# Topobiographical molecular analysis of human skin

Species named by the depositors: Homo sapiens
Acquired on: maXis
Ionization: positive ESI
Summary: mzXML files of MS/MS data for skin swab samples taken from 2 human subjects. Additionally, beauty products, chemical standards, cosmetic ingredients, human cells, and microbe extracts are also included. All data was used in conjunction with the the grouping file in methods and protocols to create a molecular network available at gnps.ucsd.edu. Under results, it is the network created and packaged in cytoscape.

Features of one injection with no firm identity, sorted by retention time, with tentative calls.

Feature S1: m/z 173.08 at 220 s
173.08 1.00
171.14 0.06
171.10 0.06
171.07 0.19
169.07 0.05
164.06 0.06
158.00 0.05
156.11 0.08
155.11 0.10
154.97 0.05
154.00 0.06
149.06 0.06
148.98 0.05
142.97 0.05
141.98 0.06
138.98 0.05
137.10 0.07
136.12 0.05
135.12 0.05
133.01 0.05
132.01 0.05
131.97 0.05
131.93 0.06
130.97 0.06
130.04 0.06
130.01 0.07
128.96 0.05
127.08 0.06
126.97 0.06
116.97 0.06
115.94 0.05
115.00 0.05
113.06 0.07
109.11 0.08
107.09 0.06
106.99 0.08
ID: Tentative composition C8H13O4+.

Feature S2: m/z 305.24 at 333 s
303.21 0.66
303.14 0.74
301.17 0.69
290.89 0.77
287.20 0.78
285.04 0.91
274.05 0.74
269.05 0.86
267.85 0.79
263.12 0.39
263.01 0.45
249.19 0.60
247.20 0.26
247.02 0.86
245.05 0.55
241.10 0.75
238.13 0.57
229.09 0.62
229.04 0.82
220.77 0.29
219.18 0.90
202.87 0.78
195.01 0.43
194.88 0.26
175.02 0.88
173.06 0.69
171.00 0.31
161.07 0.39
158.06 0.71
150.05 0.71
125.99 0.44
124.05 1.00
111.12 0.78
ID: Tentative composition C18H34NaO2+. Another ion of the same compound would help confirm this.

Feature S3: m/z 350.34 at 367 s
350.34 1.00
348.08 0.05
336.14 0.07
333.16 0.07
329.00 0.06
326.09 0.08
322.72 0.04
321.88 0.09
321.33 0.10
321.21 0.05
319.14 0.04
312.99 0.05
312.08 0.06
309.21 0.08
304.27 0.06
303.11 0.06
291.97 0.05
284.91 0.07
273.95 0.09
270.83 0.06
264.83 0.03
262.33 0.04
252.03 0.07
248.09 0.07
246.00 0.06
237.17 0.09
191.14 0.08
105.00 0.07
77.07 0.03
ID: Tentative composition C23H44NO+. Another ion of the same compound would help confirm this.
